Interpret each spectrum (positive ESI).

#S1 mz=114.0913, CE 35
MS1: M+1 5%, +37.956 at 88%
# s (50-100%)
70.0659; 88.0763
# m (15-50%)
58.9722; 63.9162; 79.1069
C6H12NO+; most likely C6H11NO as [M+H]+. No structure assigned. Estimated probability 0.77. RT = 25 s.
Possible structures for C6H11NO [M+H]+ (probability): 2,4,5-trimethyl-2,5-dihydro-1,3-oxazole, CC1=NC(C)OC1C 0.14; not listed 0.86

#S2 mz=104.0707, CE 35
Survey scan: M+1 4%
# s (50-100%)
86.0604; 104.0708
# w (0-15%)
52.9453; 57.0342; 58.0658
Neutral losses: H2O to 86.0604. Tentatively 3-aminoisobutanoic acid, CC(CN)C(=O)O or a related isomer (C4H9NO2, [M+H]+). Estimated probability 0.70. RT = 32 s.
Possible structures for C4H9NO2 [M+H]+ (probability): 3-aminoisobutanoic acid, CC(CN)C(=O)O 0.40; not listed 0.60

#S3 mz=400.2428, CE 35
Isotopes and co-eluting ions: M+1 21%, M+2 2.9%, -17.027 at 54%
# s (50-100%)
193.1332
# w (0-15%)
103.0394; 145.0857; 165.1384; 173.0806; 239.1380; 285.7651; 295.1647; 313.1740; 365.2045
Formula candidates: C19H34N3O6+, score 0.48. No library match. RT = 22 s

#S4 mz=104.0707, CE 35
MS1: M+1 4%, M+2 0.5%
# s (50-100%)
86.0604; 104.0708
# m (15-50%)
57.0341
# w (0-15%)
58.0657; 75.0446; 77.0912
Neutral losses: H2O to 86.0604, CH2O2 to 58.0657. Tentatively 3-aminoisobutanoic acid, CC(CN)C(=O)O or a related isomer (C4H9NO2, [M+H]+). Estimated probability 0.70. RT = 8 s.
Possible structures for C4H9NO2 [M+H]+ (probability): 3-aminoisobutanoic acid, CC(CN)C(=O)O 0.40; not listed 0.60

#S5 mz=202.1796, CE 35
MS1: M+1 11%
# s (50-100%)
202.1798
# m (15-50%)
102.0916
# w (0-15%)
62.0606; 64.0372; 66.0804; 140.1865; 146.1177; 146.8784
Likely 4-Hydroxy-1-(2-hydroxyethyl)-2,2,6,6-tetramethylpiperidine, CC1(C)CC(O)CC(C)(C)N1CCO (C11H23NO2, [M+H]+). Likely class: Piperidines. Estimated probability 0.76. RT = 19 s.
Possible structures for C11H23NO2 [M+H]+ (probability): 4-Hydroxy-1-(2-hydroxyethyl)-2,2,6,6-tetramethylpiperidine, CC1(C)CC(O)CC(C)(C)N1CCO 0.76; 1-(2-hydroxyethyl)-2,2,5,6-tetramethylpiperidin-4-ol, CC1C(O)CC(C)(C)N(CCO)C1C 0.04; 1-(2-hydroxyethyl)-2,2,5,5-tetramethylpiperidin-4-ol, CC1(C)CN(CCO)C(C)(C)CC1O 0.04; not listed 0.16

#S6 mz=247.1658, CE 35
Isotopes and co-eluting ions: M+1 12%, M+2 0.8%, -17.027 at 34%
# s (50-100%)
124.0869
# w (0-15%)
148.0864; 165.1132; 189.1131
Tentative composition C12H19N6+. Estimated probability 0.74. RT = 35 s

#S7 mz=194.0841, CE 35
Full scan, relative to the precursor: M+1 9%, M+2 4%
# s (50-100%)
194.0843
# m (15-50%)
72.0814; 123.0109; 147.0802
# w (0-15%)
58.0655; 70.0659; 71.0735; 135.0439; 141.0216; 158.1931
Tentative composition C7H16NO3S+. Estimated probability 0.77. RT = 35 s

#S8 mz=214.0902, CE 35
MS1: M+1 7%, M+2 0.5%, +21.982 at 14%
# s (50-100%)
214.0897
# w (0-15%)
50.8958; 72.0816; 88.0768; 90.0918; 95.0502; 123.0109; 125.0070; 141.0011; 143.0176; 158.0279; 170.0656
Neutral losses: C4H8 to 158.0279. Small ions: 95.0502 C6H7O+, 90.0918 C4H12NO+, 88.0768 C4H10NO+, 72.0816 C4H10N+. Formula: undetermined. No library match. RT = 8 s

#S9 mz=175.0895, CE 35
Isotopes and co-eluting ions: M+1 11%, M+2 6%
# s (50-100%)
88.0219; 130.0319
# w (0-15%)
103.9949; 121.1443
Neutral losses: C2H7N to 130.0319. [M+H]+ of C7H14N2OS; best candidate, uncertain: N,N-dimethylmorpholine-4-carbothioamide, CN(C)C(=S)N1CCOCC1. A better scan would help confirm this. Estimated probability 0.55. RT = 22 s.
Possible structures for C7H14N2OS [M+H]+ (probability): N,N-dimethylmorpholine-4-carbothioamide, CN(C)C(=S)N1CCOCC1 0.55; not listed 0.45

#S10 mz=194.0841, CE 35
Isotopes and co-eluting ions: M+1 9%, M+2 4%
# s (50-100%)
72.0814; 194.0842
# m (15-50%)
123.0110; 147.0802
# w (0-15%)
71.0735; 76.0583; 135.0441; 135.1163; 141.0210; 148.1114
Tentative composition C7H16NO3S+. Estimated probability 0.77. RT = 11 s

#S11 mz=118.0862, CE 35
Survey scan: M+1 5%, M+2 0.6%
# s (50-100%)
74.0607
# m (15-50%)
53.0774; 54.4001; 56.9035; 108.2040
Tentative composition C5H12NO2+. Estimated probability 0.89. RT = 25 s

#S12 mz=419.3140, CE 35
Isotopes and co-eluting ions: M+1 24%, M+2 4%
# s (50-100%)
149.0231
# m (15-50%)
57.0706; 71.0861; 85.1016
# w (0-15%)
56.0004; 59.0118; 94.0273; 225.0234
C26H43O4+; most likely C26H42O4 as [M+H]+. No structure assigned. Likely class: Benzene and substituted derivatives. Estimated probability 0.98. RT = 39 s.
Possible structures for C26H42O4 [M+H]+ (probability): Diisononyl phthalate, CC(C)CCCCCCOC(=O)c1ccccc1C(=O)OCCCCCCC(C)C 0.30; Bis(3,5,5-trimethylhexyl) phthalate, CC(CCOC(=O)c1ccccc1C(=O)OCCC(C)CC(C)(C)C)CC(C)(C)C 0.05; bis(2,4-dimethylheptyl) benzene-1,2-dicarboxylate, CCCC(C)CC(C)COC(=O)c1ccccc1C(=O)OCC(C)CC(C)CCC 0.03; not listed 0.62

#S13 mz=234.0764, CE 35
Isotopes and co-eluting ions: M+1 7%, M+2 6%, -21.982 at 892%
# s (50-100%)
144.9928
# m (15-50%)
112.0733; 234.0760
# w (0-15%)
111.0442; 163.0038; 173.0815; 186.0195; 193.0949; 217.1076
C7H17NNaO4S+; most likely C7H17NO4S as [M+Na]+. No structure assigned. Likely class: Organic sulfonic acids and derivatives. Estimated probability 0.86. RT = 5 s.
Possible structures for C7H17NO4S [M+Na]+ (probability): C[N+](C)(CCO)CCCS(=O)(=O)[O-] 0.32; not listed 0.68

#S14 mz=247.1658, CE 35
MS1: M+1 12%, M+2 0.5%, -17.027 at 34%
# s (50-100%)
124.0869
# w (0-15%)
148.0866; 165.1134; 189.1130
Tentative composition C12H19N6+. Estimated probability 0.74. RT = 11 s

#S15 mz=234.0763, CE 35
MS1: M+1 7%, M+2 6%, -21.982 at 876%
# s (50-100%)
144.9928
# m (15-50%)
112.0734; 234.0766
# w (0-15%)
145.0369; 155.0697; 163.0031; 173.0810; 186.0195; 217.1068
C7H17NNaO4S+; most likely C7H17NO4S as [M+Na]+. No structure assigned. Likely class: Organic sulfonic acids and derivatives. Estimated probability 0.87. RT = 28 s.
Possible structures for C7H17NO4S [M+Na]+ (probability): C[N+](C)(CCO)CCCS(=O)(=O)[O-] 0.32; not listed 0.68

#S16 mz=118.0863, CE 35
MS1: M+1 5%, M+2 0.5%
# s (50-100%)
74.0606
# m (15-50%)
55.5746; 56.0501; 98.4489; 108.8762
The ion is C5H12NO2+. Estimated probability 0.96. RT = 2 s

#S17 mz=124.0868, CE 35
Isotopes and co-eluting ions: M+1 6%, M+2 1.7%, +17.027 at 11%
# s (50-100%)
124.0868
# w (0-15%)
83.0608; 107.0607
Neutral losses: NH3 to 107.0607. The ion is C6H10N3+. A better scan would help confirm this. Estimated probability 0.98. RT = 18 s

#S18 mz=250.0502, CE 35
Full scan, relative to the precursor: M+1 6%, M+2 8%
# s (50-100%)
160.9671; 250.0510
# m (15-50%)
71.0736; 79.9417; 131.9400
Reads as inorganic or metal-containing ion. Estimated probability 0.65. RT = 15 s

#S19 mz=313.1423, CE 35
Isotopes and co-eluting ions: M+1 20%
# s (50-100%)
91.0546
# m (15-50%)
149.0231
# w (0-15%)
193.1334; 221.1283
[M+H]+ of C19H20O4; probably Benzyl butyl phthalate, CCCCOC(=O)c1ccccc1C(=O)OCc1ccccc1 or a near isomer. Likely class: Benzene and substituted derivatives. Estimated probability 0.86. RT = 12 s.
Possible structures for C19H20O4 [M+H]+ (probability): Benzyl butyl phthalate, CCCCOC(=O)c1ccccc1C(=O)OCc1ccccc1 0.86; not listed 0.14

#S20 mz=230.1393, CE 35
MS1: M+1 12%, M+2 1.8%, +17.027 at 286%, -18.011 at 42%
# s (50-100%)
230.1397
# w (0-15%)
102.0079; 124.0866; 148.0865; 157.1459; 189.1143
The ion is C12H16N5+. A better scan would help confirm this. Estimated probability 0.98. RT = 18 s

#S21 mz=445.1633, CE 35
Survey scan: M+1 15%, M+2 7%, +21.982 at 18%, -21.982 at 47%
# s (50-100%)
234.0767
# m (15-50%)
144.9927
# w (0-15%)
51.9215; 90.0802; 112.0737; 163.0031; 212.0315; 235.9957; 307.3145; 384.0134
Tentative composition C14H34N2NaO8S2+. Estimated probability 0.69. RT = 21 s

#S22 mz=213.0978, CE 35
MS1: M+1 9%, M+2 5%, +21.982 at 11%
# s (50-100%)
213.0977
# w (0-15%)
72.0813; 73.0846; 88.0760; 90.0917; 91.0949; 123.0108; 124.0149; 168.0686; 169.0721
The ion is C7H18NO4S+. The selected precursor is its M+1 isotope peak. RT = 32 s

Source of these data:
Species: Mus musculus
MS platform: Thermo Q Exactive Orbitrap
Study design: Atlas of mouse fetal tissue metabolism from mid to late gestation in normal and diabetic (Akita) pregnancy, using 13C-glucose infusion of dams. Fetal brain and heart and maternal serum were compared across embryonic days and maternal genotype.
Treatment: 13C-glucose infusion of dam for 3 hours
Time: embryonic day 15
Genotype: wild type dam
Material: fetal brain
Health: normal pregnancy (euglycemic)
Data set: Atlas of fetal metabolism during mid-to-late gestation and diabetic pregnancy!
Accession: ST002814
